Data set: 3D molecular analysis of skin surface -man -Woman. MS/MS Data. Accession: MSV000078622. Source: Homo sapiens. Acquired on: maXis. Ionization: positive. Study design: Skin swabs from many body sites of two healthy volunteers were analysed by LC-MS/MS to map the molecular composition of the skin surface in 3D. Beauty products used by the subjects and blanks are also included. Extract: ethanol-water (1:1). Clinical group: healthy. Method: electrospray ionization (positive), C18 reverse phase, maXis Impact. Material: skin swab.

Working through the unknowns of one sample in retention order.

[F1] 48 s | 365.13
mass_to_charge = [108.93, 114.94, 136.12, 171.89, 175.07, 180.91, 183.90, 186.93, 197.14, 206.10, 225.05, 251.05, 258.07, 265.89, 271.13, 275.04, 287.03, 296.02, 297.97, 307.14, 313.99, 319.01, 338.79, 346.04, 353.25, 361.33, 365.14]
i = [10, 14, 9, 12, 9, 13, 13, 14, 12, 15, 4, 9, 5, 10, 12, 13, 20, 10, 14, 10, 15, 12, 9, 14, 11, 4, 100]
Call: Best ion formula, uncertain: C20H22NaO5+. This ion alone may not settle the call.

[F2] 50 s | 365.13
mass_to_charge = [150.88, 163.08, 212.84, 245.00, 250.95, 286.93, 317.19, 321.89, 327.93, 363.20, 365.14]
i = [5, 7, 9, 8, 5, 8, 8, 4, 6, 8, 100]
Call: Best ion formula, uncertain: C20H22NaO5+. This ion alone may not settle the call.

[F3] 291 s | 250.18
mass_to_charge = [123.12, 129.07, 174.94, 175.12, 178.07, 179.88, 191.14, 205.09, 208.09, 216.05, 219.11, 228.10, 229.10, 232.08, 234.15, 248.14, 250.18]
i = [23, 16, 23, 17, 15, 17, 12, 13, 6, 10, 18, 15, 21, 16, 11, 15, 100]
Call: Best ion formula, uncertain: C13H25NNaO2+. This ion alone may not settle the call.

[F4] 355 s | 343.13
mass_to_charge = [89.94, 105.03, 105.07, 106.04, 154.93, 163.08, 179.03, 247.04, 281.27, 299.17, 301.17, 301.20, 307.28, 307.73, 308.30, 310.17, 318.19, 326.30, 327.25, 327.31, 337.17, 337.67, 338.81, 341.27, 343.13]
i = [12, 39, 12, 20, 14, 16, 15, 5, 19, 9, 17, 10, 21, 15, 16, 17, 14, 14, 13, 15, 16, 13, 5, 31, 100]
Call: Best ion formula, uncertain: C13H24N2NaO5S+. The call may need more than this one scan.

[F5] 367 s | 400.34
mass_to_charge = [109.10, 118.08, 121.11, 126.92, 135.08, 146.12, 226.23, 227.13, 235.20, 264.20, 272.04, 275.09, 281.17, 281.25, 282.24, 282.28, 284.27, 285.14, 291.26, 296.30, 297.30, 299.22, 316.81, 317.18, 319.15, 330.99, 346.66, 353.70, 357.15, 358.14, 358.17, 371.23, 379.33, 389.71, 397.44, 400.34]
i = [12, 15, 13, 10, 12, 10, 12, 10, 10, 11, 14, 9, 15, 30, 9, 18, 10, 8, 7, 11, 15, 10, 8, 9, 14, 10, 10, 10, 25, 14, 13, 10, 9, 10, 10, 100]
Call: Best ion formula, uncertain: C23H46NO4+. A better scan would help confirm this.

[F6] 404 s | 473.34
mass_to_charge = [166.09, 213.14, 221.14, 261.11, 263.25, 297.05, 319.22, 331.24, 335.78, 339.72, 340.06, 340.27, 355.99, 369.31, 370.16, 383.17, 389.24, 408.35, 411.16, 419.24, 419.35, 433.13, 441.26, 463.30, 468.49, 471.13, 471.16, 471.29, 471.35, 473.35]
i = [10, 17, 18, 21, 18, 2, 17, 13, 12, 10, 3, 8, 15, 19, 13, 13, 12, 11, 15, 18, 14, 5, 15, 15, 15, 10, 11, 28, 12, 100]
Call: Best ion formula, uncertain: C24H50NaO7+. This ion alone may not settle the call.

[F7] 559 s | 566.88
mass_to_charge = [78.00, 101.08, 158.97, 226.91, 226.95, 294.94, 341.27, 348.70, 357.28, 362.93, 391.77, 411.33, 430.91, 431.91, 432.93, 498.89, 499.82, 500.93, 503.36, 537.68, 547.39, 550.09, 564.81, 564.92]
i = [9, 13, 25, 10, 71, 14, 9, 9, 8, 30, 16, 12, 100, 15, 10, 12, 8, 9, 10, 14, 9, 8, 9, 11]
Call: Reads as inorganic or metal-containing ion.

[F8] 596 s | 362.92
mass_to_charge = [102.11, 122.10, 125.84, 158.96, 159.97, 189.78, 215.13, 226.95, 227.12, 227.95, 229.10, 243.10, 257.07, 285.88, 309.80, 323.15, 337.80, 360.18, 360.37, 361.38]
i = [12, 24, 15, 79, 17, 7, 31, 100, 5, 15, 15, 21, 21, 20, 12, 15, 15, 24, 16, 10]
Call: Reads as inorganic or metal-containing ion. A better scan would help confirm this.
